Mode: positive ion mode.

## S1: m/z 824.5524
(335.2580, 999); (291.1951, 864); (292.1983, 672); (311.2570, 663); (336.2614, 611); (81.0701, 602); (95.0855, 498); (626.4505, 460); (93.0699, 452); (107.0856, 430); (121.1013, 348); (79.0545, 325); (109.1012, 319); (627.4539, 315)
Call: Fragments with one fitting formula: 121.1013 C9H13+, 109.1012 C8H13+, 107.0856 C8H11+, 95.0855 C7H11+, 93.0699 C7H9+, 81.0701 C6H9+, 79.0545 C6H7+. Eluted at 5.7 min.

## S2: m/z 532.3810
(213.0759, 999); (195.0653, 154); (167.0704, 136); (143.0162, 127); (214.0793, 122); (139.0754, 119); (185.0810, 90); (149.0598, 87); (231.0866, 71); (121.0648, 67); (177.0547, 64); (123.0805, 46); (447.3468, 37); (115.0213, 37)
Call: Tentative composition C26H55NNaO8+. Another ion of the same compound would help confirm this. Eluted at 5.7 min.
Peaks:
231.0866 C10H15O6+
213.0759 C10H13O5+
195.0653 C10H11O4+
185.0810 C9H13O4+
177.0547 C10H9O3+
167.0704 C9H11O3+
149.0598 C9H9O2+
139.0754 C8H11O2+
123.0805 C8H11O+
121.0648 C8H9O+

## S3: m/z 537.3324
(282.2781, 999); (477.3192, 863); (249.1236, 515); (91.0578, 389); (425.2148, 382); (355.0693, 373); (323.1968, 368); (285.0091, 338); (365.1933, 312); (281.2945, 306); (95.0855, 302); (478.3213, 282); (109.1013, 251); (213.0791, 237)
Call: Fragments with one fitting formula: 109.1013 C8H13+, 95.0855 C7H11+. Eluted at 5.7 min.

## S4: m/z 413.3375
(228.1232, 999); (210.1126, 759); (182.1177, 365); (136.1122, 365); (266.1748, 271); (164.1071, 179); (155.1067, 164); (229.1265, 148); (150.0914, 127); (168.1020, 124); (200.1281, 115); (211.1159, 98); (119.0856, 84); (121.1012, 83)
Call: Tentative composition C23H45N2O4+. Eluted at 5.7 min.
Peaks:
228.1232 C11H18NO4+
210.1126 C11H16NO3+
200.1281 C10H18NO3+
182.1177 C10H16NO2+
168.1020 C9H14NO2+
164.1071 C10H14NO+
155.1067 C9H15O2+
150.0914 C9H12NO+
136.1122 C9H14N+
121.1012 C9H13+
119.0856 C9H11+

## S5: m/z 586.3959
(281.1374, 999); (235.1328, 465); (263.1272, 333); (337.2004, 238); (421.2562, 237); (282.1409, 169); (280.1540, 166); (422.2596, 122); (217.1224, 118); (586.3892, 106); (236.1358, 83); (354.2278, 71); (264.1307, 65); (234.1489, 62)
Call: Not annotated. Eluted at 5.7 min.

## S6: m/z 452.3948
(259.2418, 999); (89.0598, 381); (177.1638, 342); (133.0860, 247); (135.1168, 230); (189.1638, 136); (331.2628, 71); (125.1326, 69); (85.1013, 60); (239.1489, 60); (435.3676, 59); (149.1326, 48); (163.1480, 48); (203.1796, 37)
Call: Likely formula C24H50O6 ([M+NH4]+, ion C24H54NO6+). Eluted at 5.7 min.
Peaks:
435.3676 C24H51O6+ loss of NH3
239.1489 C10H23O6+
189.1638 C14H21+
177.1638 C13H21+
163.1480 C12H19+
149.1326 C11H17+
135.1168 C10H15+
125.1326 C9H17+
85.1013 C6H13+
Structure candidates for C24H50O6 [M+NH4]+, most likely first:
CCCCCCCCCCCCCCOCCOCCOCCOCCOCCO (0.38)
other (0.62)

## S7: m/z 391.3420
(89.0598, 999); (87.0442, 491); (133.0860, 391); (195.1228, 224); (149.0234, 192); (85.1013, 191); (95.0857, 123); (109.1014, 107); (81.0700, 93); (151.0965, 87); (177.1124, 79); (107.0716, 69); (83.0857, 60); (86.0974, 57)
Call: [M+H]+ of C22H46O5; a weak lead is 2-[2-[2-(2-tetradecoxyethoxy)ethoxy]ethoxy]ethanol, CCCCCCCCCCCCCCOCCOCCOCCOCCO or something close to it. Class: Organooxygen compounds. Eluted at 5.7 min.
Peaks:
195.1228 C8H19O5+
151.0965 C6H15O4+
109.1014 C8H13+
95.0857 C7H11+
87.0442 C4H7O2+
85.1013 C6H13+
83.0857 C6H11+
81.0700 C6H9+
Structure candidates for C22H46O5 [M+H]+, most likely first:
2-[2-[2-(2-tetradecoxyethoxy)ethoxy]ethoxy]ethanol, CCCCCCCCCCCCCCOCCOCCOCCOCCO (0.37)
other (0.63)

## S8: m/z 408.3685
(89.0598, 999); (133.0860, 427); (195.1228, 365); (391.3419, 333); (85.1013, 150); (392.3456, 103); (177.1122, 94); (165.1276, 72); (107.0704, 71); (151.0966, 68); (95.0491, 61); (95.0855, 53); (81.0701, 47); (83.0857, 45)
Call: [M+NH4]+ of C22H46O5; a weak lead is 2-[2-[2-(2-tetradecoxyethoxy)ethoxy]ethoxy]ethanol, CCCCCCCCCCCCCCOCCOCCOCCOCCO or something close to it. Class: Organooxygen compounds. Eluted at 5.7 min.
Peaks:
391.3419 C22H47O5+ loss of NH3
195.1228 C8H19O5+
165.1276 C11H17O+
151.0966 C6H15O4+
107.0704 C4H11O3+
95.0855 C7H11+
95.0491 C6H7O+
85.1013 C6H13+
83.0857 C6H11+
81.0701 C6H9+
Structure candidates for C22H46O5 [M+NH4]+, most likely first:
2-[2-[2-(2-tetradecoxyethoxy)ethoxy]ethoxy]ethanol, CCCCCCCCCCCCCCOCCOCCOCCOCCO (0.68)
other (0.32)

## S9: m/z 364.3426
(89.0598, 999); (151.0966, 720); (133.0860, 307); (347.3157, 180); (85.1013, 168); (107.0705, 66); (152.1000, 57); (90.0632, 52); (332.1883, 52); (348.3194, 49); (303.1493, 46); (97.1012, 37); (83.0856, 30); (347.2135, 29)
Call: [M+NH4]+ of C20H42O4; a weak lead is 2-[2-(2-tetradecoxyethoxy)ethoxy]ethanol, CCCCCCCCCCCCCCOCCOCCOCCO or something close to it. Class: Organooxygen compounds. Eluted at 5.7 min.
Peaks:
347.3157 C20H43O4+ loss of NH3
151.0966 C6H15O4+
107.0705 C4H11O3+
85.1013 C6H13+
Structure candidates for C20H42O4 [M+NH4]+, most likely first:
2-[2-(2-tetradecoxyethoxy)ethoxy]ethanol, CCCCCCCCCCCCCCOCCOCCOCCO (0.60)
other (0.40)

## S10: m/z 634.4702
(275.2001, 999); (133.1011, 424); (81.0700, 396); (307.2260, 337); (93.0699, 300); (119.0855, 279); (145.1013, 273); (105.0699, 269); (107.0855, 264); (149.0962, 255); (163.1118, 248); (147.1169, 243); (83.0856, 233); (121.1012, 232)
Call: Tentative composition C37H64NO7+. Eluted at 5.8 min.
Peaks:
307.2260 C19H31O3+
275.2001 C18H27O2+
163.1118 C11H15O+
149.0962 C10H13O+
147.1169 C11H15+
145.1013 C11H13+
133.1011 C10H13+
121.1012 C9H13+
119.0855 C9H11+
107.0855 C8H11+
105.0699 C8H9+
93.0699 C7H9+
83.0856 C6H11+
81.0700 C6H9+

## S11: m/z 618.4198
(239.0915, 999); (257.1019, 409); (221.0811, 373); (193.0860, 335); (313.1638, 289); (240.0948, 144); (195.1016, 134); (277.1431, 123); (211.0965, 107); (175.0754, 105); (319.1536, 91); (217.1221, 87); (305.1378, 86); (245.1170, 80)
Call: Tentative composition C32H60NO10+. A better scan would help confirm this. Eluted at 5.8 min.
Peaks:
319.1536 C18H23O5+
313.1638 C16H25O6+
305.1378 C17H21O5+
277.1431 C16H21O4+
257.1019 C12H17O6+
245.1170 C15H17O3+
239.0915 C12H15O5+
221.0811 C12H13O4+
217.1221 C14H17O2+
211.0965 C11H15O4+
195.1016 C11H15O3+
193.0860 C11H13O3+
175.0754 C11H11O2+

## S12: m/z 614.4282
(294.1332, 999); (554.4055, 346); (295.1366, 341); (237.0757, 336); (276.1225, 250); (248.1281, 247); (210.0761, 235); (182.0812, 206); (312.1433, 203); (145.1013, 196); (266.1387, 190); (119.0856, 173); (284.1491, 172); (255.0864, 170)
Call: Tentative formulas, best first: C33H60NO9+ (96% of fragment height). Precursor loses C2H4O2 to 554.4055. Fragments with one fitting formula: 145.1013 C11H13+, 119.0856 C9H11+. Eluted at 5.8 min.

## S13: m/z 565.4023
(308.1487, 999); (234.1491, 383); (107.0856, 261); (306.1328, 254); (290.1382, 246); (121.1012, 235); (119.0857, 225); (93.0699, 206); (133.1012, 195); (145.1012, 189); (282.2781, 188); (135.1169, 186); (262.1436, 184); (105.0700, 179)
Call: Tentative composition C40H53O2+. A better scan would help confirm this. Some main peaks are unassigned, so the spectrum may be mixed. Eluted at 5.8 min.

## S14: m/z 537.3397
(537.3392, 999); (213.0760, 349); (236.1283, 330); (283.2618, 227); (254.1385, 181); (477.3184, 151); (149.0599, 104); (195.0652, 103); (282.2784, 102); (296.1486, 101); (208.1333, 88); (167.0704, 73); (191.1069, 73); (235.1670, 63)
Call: Precursor loses C2H4O2 to 477.3184. Eluted at 5.8 min.

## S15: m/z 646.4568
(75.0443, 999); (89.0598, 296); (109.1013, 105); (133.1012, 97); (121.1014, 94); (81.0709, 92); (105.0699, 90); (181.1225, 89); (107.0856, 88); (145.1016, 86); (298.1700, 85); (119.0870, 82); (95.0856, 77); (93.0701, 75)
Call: Fragments with one fitting formula: 145.1016 C11H13+, 133.1012 C10H13+, 121.1014 C9H13+, 109.1013 C8H13+, 107.0856 C8H11+, 105.0699 C8H9+, 95.0856 C7H11+, 93.0701 C7H9+, 89.0598 C4H9O2+, 81.0709 C6H9+, 75.0443 C3H7O2+. Eluted at 5.8 min.

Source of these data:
Organism: Zea mays
Mass spectrometer: Q-Exactive
Preparation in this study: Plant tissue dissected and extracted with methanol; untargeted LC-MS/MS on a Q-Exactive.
Treatment: untreated control
Extract: methanol
Material: corn plant tissue
Data set: Corn-Bacillus Interaction V
